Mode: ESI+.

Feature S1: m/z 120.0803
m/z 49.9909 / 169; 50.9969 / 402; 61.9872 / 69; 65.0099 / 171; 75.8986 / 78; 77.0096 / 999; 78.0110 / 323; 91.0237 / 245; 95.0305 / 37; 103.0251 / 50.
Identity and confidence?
Ion formula probably C8H10N+. A better scan would help confirm this. Some main peaks are unassigned, so the spectrum may be mixed. Elutes at 1.1 min.

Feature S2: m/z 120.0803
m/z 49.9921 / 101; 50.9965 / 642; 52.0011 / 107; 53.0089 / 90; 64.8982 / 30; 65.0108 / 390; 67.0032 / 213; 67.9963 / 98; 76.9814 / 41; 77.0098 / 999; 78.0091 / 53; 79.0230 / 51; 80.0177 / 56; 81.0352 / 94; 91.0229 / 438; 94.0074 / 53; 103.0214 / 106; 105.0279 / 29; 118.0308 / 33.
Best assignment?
Ion formula probably C8H10N+. A better scan would help confirm this. Some main peaks are unassigned, so the spectrum may be mixed. Elutes at 1.1 min.

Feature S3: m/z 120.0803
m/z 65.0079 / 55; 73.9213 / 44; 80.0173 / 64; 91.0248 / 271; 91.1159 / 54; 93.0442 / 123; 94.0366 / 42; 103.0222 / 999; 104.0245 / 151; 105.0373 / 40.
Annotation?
Ion formula probably C8H10N+. Elutes at 1.3 min.

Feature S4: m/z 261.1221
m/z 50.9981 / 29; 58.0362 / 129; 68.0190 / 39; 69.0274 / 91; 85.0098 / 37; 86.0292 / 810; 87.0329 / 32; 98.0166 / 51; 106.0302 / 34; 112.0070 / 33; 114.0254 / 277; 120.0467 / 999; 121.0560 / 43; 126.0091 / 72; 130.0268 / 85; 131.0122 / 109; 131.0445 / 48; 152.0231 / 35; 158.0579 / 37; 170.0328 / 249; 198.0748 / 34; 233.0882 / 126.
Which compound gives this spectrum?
Composition C14H17N2O3+; not identified further. A better scan would help confirm this. Some main peaks are unassigned, so the spectrum may be mixed. Elutes at 1.1 min.

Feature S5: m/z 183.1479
m/z 53.0359 / 52; 55.0182 / 190 C3H3O+; 68.0315 / 23; 68.0555 / 104; 70.0644 / 999 C4H8N+; 79.0554 / 219 C6H7+; 83.0683 / 230; 84.0811 / 405 C5H10N+ loss of C5H9NO; 91.0545 / 70 C7H7+ loss of C3H12N2O; 92.0477 / 143 C6H6N+ loss of C4H13NO; 95.0707 / 113; 115.0506 / 112; 128.0604 / 140; 143.0675 / 94; 168.0403 / 131; 170.0951 / 91.
Which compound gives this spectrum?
Ion C10H19N2O+, likely [M+H]+ of C10H18N2O; structure open. A better scan would help confirm this. Estimated probability 0.91. Elutes at 1.2 min.

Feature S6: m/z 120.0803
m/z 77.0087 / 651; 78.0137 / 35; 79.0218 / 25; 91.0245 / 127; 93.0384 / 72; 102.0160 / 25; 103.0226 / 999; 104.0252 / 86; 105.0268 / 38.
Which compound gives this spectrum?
Ion formula probably C8H10N+. Some main peaks are unassigned, so the spectrum may be mixed. Elutes at 1.1 min.

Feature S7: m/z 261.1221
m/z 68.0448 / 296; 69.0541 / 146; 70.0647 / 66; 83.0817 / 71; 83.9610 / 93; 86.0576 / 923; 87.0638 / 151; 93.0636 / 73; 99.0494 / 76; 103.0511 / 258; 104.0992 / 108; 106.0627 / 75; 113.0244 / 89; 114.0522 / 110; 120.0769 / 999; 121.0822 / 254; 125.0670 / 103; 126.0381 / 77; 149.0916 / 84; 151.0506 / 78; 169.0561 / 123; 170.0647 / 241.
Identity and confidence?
Composition C14H17N2O3+; not identified further. A better scan would help confirm this. Some main peaks are unassigned, so the spectrum may be mixed. Elutes at 1.1 min.

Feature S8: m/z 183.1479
m/z 54.0356 / 235; 55.0158 / 190; 55.0526 / 84 C4H7+; 56.0481 / 63 C3H6N+; 67.0322 / 81; 68.0490 / 93 C4H6N+; 68.0577 / 61; 69.0672 / 85; 70.0648 / 999 C4H8N+; 70.9784 / 106; 71.0659 / 99; 72.0462 / 105; 72.0812 / 132 C4H10N+; 78.0397 / 31; 94.0654 / 83 C6H8N+ loss of C4H11NO; 96.0803 / 136 C6H10N+ loss of C4H9NO; 106.0615 / 53; 108.0802 / 151 C7H10N+ loss of C3H9NO; 115.0543 / 40; 122.0946 / 66 C8H12N+ loss of C2H7NO; 138.1236 / 42; 139.1299 / 131.
Annotation?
Ion C10H19N2O+, likely [M+H]+ of C10H18N2O; structure open. A better scan would help confirm this. Estimated probability 0.80. Elutes at 1.2 min.

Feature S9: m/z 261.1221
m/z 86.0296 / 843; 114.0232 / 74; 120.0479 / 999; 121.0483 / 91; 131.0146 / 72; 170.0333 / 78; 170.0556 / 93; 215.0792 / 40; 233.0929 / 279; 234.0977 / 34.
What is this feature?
Ion formula probably C14H17N2O3+. A better scan would help confirm this. Elutes at 1.1 min.

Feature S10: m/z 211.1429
m/z 70.0638 / 241 C4H8N+; 84.8741 / 14; 86.0933 / 36; 98.0580 / 12; 120.0604 / 22; 124.9893 / 30; 137.0597 / 8; 138.1320 / 24; 143.0471 / 18; 148.1189 / 16; 152.1022 / 25; 153.0550 / 32; 158.9537 / 24; 183.1485 / 72 C10H19N2O+ loss of CO; 185.1639 / 35; 211.1415 / 999 C11H19N2O2+ precursor.
Identity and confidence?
Ion C11H19N2O2+, likely [M+H]+ of C11H18N2O2; structure open. Likely class: Carboxylic acids and derivatives. Estimated probability 0.86. Elutes at 1.2 min.
Structure candidates for C11H18N2O2 [M+H]+, most likely first: 0.39 Cyclo(proline-leucine), CC(C)CC1NC(=O)C2CCCN2C1=O | 0.61 something else

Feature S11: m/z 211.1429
m/z 57.0210 / 120; 57.0608 / 59; 70.0642 / 999 C4H8N+; 73.0450 / 69; 91.0540 / 121 C7H7+; 96.0806 / 35; 98.0641 / 49; 115.0913 / 25; 115.9986 / 106.
Identity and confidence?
[M+H]+ of C11H18N2O2; a weak lead is Cyclo(proline-leucine), CC(C)CC1NC(=O)C2CCCN2C1=O or something close to it. Estimated probability 0.61. Elutes at 1.2 min.
Structure candidates for C11H18N2O2 [M+H]+, most likely first: 0.61 Cyclo(proline-leucine), CC(C)CC1NC(=O)C2CCCN2C1=O | 0.39 something else

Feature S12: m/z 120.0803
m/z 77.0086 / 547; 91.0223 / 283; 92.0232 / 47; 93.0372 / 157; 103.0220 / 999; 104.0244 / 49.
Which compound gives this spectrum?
Ion formula probably C8H10N+. Some main peaks are unassigned, so the spectrum may be mixed. Elutes at 1.1 min.

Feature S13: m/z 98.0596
m/z 55.0516 / 24; 56.0479 / 114 C3H6N+ loss of C2H2O; 57.0448 / 15; 67.9816 / 57; 68.0478 / 95 C4H6N+ loss of CH2O; 69.0543 / 84; 70.0638 / 533 C4H8N+ loss of CO; 70.9548 / 65; 71.0729 / 101; 72.0804 / 18; 98.0592 / 999 C5H8NO+ precursor.
What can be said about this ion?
Ion C5H8NO+, likely [M+H]+ of C5H7NO; structure open. Estimated probability 0.87. Elutes at 1.2 min.
Structure candidates for C5H7NO [M+H]+, most likely first: 0.12 4-methyl-1,3-dihydropyrrol-2-one, CC1=CNC(=O)C1 | 0.04 3-methyl-2H-azete-3-carbaldehyde, CC1(C=O)C=NC1 | 0.84 something else

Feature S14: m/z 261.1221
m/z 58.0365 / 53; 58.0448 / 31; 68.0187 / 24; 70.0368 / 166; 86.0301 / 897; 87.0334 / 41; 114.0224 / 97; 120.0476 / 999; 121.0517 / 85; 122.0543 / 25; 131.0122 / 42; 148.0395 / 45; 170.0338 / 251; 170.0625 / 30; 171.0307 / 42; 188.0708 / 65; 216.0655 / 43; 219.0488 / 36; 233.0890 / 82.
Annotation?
Composition C14H17N2O3+; not identified further. A better scan would help confirm this. Some main peaks are unassigned, so the spectrum may be mixed. Elutes at 1.1 min.

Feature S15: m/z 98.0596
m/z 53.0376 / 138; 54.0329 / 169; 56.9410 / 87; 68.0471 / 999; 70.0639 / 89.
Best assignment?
Ion C5H8NO+, likely [M+H]+ of C5H7NO; structure open. Elutes at 1.2 min.

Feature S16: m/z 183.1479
m/z 55.0498 / 82; 57.0684 / 50 C4H9+; 69.0550 / 189; 69.0678 / 142; 70.0647 / 999 C4H8N+; 71.0687 / 37; 82.0626 / 75; 85.0811 / 97; 94.0651 / 91 C6H8N+ loss of C4H11NO; 95.0463 / 121; 97.0896 / 54; 110.0615 / 225; 110.0909 / 41; 124.0666 / 146; 127.0872 / 161 C6H11N2O+ loss of C4H8; 138.1263 / 828 C9H16N+ loss of CH3NO; 139.1304 / 231; 140.1382 / 100; 141.0963 / 162; 154.0528 / 73; 156.9738 / 73; 183.1442 / 252.
What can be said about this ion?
Composition C10H19N2O+; not identified further. Likely class: Carboxylic acids and derivatives. A better scan would help confirm this. Estimated probability 0.92. Elutes at 1.2 min.

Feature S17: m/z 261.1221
m/z 57.0293 / 51; 58.0689 / 30; 69.0302 / 50; 77.0369 / 50 C6H5+; 86.0570 / 559; 91.0529 / 28; 113.0281 / 46; 114.0498 / 211; 120.0765 / 999; 121.0800 / 157; 123.1098 / 85; 124.0627 / 39; 162.0615 / 34; 170.0688 / 213; 171.0655 / 29; 187.1157 / 37; 208.0977 / 51 C11H14NO3+ loss of C3H3N; 216.0919 / 47; 217.1187 / 39; 233.1324 / 58; 244.0876 / 42; 261.1181 / 209.
Annotation?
Composition C14H17N2O3+; not identified further. A better scan would help confirm this. Estimated probability 0.97. Elutes at 1.1 min.

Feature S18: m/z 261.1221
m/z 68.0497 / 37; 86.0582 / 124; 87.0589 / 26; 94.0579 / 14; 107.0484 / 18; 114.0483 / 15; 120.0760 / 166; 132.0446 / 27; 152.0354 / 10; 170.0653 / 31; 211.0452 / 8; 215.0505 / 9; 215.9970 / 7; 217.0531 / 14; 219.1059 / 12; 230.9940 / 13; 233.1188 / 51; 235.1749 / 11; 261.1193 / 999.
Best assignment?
Small ions: 86.0582 C4H8NO+, 68.0497 C4H6N+. Elutes at 1.1 min.

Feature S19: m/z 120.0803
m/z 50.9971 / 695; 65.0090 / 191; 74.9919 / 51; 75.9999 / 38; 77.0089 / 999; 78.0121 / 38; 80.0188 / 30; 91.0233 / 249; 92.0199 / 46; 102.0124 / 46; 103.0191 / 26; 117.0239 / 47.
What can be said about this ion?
Ion formula probably C8H10N+. A better scan would help confirm this. Some main peaks are unassigned, so the spectrum may be mixed. Elutes at 1.1 min.

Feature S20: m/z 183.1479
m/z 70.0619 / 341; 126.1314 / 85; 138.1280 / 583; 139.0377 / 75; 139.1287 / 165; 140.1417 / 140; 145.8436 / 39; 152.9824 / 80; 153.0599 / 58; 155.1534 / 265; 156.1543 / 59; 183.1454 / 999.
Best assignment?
Mass differences fit CO to 155.1534, HNCO to 140.1417. Small ions: 155.1534 C9H19N2+, 140.1417 C9H18N+, 138.1280 C9H16N+. Elutes at 1.2 min.

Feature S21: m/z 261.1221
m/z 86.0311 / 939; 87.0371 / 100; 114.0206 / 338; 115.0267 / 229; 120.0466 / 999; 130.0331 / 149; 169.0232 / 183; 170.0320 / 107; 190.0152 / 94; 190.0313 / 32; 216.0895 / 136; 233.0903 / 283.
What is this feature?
Composition C14H17N2O3+; not identified further. A better scan would help confirm this. Elutes at 1.1 min.

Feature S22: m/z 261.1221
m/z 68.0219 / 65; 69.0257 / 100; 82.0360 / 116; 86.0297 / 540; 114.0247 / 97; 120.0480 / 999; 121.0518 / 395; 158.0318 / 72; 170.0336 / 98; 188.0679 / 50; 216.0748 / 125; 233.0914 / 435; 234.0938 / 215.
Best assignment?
Ion formula probably C14H17N2O3+. A better scan would help confirm this. Elutes at 1.1 min.

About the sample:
Acquired on: Agilent QTOF
This injection: run type: medium control; medium: CGA
Project: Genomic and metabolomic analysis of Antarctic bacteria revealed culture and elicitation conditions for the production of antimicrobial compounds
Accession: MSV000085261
